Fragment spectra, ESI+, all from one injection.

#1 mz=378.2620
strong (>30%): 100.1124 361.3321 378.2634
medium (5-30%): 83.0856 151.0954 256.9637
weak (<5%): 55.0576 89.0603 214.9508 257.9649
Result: Best ion formula, uncertain: C22H36NO4+. (p = 0.58). Elutes at 199 s.
Peak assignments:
  83.0856: C6H11+
  100.1124: C6H14N+
  151.0954: C6H15O4+
  378.2634: precursor
Ranked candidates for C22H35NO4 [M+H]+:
  CCCCCCCCOC(=O)c1ccccc1C(=O)OCCN(CC)CC 0.16
  other 0.84

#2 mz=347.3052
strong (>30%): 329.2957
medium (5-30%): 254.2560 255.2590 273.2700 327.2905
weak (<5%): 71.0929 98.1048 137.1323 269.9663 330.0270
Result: Neutral losses: H2O to 329.2957. Formula candidates: C22H39N2O+ (score 0.89, explains 37%). The first would be C22H38N2O as [M+H]+. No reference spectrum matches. Elutes at 191 s.

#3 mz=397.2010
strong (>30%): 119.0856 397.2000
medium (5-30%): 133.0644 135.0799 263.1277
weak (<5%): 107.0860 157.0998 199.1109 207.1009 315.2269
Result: The ion is C24H29O5+. (p = 0.94). Elutes at 165 s.
Peak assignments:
  119.0856: C9H11+
  133.0644: C9H9O+
  135.0799: C9H11O+
  207.1009: C12H15O3+
  263.1277: C15H19O4+
  397.2000: precursor
Ranked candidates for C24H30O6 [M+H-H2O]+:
  Dimethyldibenzylidene sorbitol, Cc1ccc(C2OC3COC(c4ccc(C)c(C)c4)OC3C(C(O)CO)O2)cc1C 0.21
  Cc1ccc(C)c(C2OC3COC(c4cc(C)ccc4C)OC3C(C(O)CO)O2)c1 0.04
  other 0.75

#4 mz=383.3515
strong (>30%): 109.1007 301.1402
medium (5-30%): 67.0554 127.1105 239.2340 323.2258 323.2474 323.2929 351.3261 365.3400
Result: Best ion formula, uncertain: C24H47O3+. (p = 0.81). Elutes at 219 s.
Peak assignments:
  67.0554: C5H7+
  109.1007: C8H13+
  127.1105: C8H15O+
  323.2929: C21H39O2+ (loss of C3H8O)
  351.3261: C23H43O2+ (loss of CH4O)
  365.3400: C24H45O2+ (loss of H2O)
Ranked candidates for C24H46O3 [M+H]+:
  CCC=CCC(O)CCOC(=O)CCCCCCCCCCCCCCC (in silico) 0.04
  4-(oxolan-2-yl)butan-2-yl hexadecanoate, CCCCCCCCCCCCCCCC(=O)OC(C)CCC1CCCO1 0.04
  CCCCCCCCCCCCCCCC(=O)OC1CCC(C)OC1(C)C (in silico) 0.03
  other 0.89

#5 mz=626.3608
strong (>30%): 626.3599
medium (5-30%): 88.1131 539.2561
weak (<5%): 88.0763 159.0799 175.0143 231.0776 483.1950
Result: Small ions: 88.1131 C5H14N+, 88.0763 C4H10NO+. Formula candidates: C36H53NO6P+ (score 0.08, explains 100%). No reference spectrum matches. Elutes at 177 s.

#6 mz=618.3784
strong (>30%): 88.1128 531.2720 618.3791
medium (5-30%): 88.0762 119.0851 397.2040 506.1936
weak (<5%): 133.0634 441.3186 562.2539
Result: Small ions: 119.0851 C9H11+, 88.1128 C5H14N+, 88.0762 C4H10NO+. No formula scored well. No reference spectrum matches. Elutes at 213 s.

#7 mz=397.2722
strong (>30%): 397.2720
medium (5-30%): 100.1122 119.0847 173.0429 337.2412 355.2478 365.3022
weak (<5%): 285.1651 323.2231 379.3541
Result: The ion is C21H42KO4+. This ion alone may not settle the call. Elutes at 220 s.

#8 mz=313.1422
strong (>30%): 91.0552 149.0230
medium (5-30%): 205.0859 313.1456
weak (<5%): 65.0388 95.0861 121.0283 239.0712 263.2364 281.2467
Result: [M+H]+ of C19H20O4; probably Benzyl butyl phthalate, CCCCOC(=O)c1ccccc1C(=O)OCc1ccccc1 or a near isomer. Class: Benzene and substituted derivatives. (p = 0.81). Elutes at 173 s.
Peak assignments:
  91.0552: C7H7+
  149.0230: C8H5O3+
  205.0859: C12H13O3+
  313.1456: precursor
Ranked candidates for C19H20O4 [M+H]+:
  Benzyl butyl phthalate, CCCCOC(=O)c1ccccc1C(=O)OCc1ccccc1 0.48
  other 0.52

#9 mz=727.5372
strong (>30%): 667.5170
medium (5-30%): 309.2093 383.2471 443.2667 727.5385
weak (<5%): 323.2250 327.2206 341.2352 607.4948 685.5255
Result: Neutral losses: C2H4O2 to 667.5170. Formula candidates: C40H76N2O7P+ (score 0.13, explains 100%). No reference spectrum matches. Elutes at 192 s.

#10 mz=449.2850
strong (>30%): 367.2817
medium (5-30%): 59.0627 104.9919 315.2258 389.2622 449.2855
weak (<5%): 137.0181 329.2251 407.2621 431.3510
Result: Neutral losses: C2H4O2 to 389.2622. Formula candidates: C21H41N2O8+ (score 0.17, explains 86%). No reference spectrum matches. Elutes at 191 s.

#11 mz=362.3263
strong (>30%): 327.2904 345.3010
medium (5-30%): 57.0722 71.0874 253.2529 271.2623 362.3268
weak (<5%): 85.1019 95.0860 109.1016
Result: Probably MG 17:0, C20H40O4, as [M+NH4]+. (p = 0.83). Elutes at 188 s.
Peak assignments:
  85.1019: C6H13+
  95.0860: C7H11+
  253.2529: C17H33O+
  271.2623: C17H35O2+ (loss of C3H9NO2)
  327.2904: C20H39O3+ (loss of H2O + NH3)
  345.3010: C20H41O4+ (loss of NH3)
  362.3268: precursor

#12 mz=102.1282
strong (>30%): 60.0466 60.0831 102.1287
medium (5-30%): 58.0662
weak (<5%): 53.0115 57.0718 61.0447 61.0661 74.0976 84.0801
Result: Best ion formula, uncertain: C6H16N+. Elutes at 177 s.

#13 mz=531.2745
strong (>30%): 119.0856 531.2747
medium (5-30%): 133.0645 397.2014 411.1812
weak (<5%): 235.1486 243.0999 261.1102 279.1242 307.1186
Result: Small ions: 119.0856 C9H11+. Formula candidates: C33H39O6+ (score 0.44, explains 94%); C25H43N2O8S+ (score 0.09, explains 100%). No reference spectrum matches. Elutes at 213 s.

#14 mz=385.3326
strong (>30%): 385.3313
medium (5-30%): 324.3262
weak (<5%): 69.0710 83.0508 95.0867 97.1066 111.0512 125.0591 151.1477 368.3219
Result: Best ion formula, uncertain: C23H45O4+. This ion alone may not settle the call. Elutes at 209 s.

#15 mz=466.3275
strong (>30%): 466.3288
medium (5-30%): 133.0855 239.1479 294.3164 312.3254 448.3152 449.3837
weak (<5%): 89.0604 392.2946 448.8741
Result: Ion C23H49NO6P+, likely [M+H]+ of C23H48NO6P; structure open. Class: Glycerophospholipids. (p = 0.90). Elutes at 175 s.
Peak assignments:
  294.3164: C20H40N+
  312.3254: C20H42NO+
  392.2946: C20H43NO4P+ (loss of C3H6O2)
  448.3152: C23H47NO5P+ (loss of H2O)
  466.3288: precursor

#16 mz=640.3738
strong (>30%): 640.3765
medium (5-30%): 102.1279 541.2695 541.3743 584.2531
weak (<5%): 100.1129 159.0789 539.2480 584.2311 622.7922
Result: Small ions: 102.1279 C6H16N+, 100.1129 C6H14N+. No formula scored well. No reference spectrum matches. Elutes at 177 s.

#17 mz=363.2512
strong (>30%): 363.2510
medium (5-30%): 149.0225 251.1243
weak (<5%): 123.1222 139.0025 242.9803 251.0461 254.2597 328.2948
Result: Ion C20H36NaO4+, likely [M+Na]+ of C20H36O4; structure open. Elutes at 209 s.

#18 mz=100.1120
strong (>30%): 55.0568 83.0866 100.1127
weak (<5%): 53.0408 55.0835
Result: Best ion formula, uncertain: C6H14N+. A better scan would help confirm this. Some main peaks are unassigned, so the spectrum may be mixed. Elutes at 172 s.

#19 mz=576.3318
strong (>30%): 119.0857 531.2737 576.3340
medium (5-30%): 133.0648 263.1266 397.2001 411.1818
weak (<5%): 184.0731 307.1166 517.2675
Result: Neutral losses: C2H7N to 531.2737. Small ions: 119.0857 C9H11+. Formula candidates: C35H46NO6+ (score 0.17, explains 91%). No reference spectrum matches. Elutes at 169 s.

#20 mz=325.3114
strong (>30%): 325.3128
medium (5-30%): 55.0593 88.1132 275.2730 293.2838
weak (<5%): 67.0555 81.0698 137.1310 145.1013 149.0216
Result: A weak lead: FA 20:1 methyl ester, C21H40O2, [M+H]+. Elutes at 219 s.

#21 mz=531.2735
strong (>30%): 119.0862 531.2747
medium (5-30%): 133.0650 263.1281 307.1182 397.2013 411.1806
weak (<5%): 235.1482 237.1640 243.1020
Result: Small ions: 119.0862 C9H11+. Formula candidates: C33H39O6+ (score 0.19, explains 97%); C26H44O9P+ (score 0.15, explains 97%). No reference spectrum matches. Elutes at 166 s.

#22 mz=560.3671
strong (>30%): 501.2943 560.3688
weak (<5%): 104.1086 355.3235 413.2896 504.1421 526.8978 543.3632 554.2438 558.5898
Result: Ion C27H56NNaO7P+, likely [M+Na]+ of C27H56NO7P; structure open. Class: Glycerophospholipids. (p = 0.92). Elutes at 179 s.
Peak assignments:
  501.2943: C24H47NaO7P+ (loss of C3H9N)
  560.3688: precursor

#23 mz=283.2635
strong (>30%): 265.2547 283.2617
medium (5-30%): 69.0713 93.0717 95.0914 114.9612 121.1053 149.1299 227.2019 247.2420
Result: The ion is C18H35O2+. A better scan would help confirm this. Elutes at 180 s.

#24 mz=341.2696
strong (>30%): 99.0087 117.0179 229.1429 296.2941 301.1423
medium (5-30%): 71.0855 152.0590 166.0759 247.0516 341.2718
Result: Ion C20H37O4+, likely [M+H]+ of C20H36O4; structure open. Class: Fatty Acyls. This ion alone may not settle the call. (p = 0.88). Elutes at 209 s.
Peak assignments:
  71.0855: C5H11+
  99.0087: C4H3O3+
  117.0179: C4H5O4+
  229.1429: C12H21O4+
  341.2718: precursor

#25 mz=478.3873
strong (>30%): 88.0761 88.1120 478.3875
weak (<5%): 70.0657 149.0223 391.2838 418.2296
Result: Best ion formula, uncertain: C29H52NO4+. (p = 0.87). Elutes at 171 s.
Peak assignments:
  88.0761: C4H10NO+
  88.1120: C5H14N+
  478.3875: precursor

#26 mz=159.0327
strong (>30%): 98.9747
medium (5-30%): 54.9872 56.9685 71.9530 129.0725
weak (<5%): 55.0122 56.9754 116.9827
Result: Reads as inorganic or metal-containing ion. (p = 0.80). Elutes at 213 s.

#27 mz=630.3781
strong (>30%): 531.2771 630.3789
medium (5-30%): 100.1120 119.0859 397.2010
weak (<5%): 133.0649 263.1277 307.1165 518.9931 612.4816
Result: Small ions: 119.0859 C9H11+, 100.1120 C6H14N+. No formula scored well. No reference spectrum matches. Elutes at 215 s.

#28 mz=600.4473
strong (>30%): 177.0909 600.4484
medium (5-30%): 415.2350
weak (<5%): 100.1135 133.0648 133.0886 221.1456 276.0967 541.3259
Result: Formula candidates: C33H62NO8+ (score 0.31, explains 74%). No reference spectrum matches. Elutes at 207 s.

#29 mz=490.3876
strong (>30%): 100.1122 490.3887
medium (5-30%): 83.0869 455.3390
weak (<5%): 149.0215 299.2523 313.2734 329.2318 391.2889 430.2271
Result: Ion C30H52NO4+, likely [M+H]+ of C30H51NO4; structure open. (p = 0.73). Elutes at 184 s.
Peak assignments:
  100.1122: C6H14N+
  313.2734: C19H37O3+
  490.3887: precursor

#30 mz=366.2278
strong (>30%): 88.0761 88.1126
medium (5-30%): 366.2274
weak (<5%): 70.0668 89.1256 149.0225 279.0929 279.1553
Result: Formula candidates: C20H32NO5+ (score 0.76, explains 79%). If C20H32NO5+: assigned ions: 88.1126 C5H14N+, 88.0761 C4H10NO+. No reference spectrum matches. Elutes at 214 s.

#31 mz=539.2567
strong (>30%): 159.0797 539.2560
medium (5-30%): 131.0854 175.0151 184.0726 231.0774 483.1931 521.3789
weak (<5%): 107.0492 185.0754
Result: Neutral losses: C4H8 to 483.1931. Small ions: 131.0854 C10H11+. No formula scored well. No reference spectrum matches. Elutes at 175 s.

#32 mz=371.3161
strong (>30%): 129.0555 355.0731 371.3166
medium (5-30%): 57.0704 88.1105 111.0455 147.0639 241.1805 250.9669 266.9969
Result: [M+H]+ of C22H42O4; best candidate, uncertain: Di(2-ethylhexyl) adipate, CCCCC(CC)COC(=O)CCCCC(=O)OCC(CC)CCCC. Class: Fatty Acyls. A better scan would help confirm this. (p = 0.65). Elutes at 175 s.
Peak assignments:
  57.0704: C4H9+
  129.0555: C6H9O3+
  147.0639: C6H11O4+
  241.1805: C14H25O3+
  371.3166: precursor
Ranked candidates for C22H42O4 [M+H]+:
  Di(2-ethylhexyl) adipate, CCCCC(CC)COC(=O)CCCCC(=O)OCC(CC)CCCC 0.65
  Dioctyl adipate, CCCCCCCCOC(=O)CCCCC(=O)OCCCCCCCC 0.09
  other 0.26

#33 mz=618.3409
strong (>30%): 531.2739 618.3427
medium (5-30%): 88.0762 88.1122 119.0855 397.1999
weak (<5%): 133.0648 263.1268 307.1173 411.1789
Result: Small ions: 119.0855 C9H11+, 88.1122 C5H14N+, 88.0762 C4H10NO+. Formula candidates: C30H53NO10P+ (score 0.27, explains 100%); C37H48NO7+ (score 0.09, explains 100%). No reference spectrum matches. Elutes at 182 s.

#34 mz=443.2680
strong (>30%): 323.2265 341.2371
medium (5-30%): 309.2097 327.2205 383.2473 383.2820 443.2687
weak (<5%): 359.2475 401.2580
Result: Neutral losses: C2H4O2 to 383.2473. Formula candidates: C20H45O6P2+ (score 0.15, explains 100%). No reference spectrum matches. Elutes at 189 s.

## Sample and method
Source: Ovis aries
Dose: none
Treatment: untreated control
Material: plasma
Data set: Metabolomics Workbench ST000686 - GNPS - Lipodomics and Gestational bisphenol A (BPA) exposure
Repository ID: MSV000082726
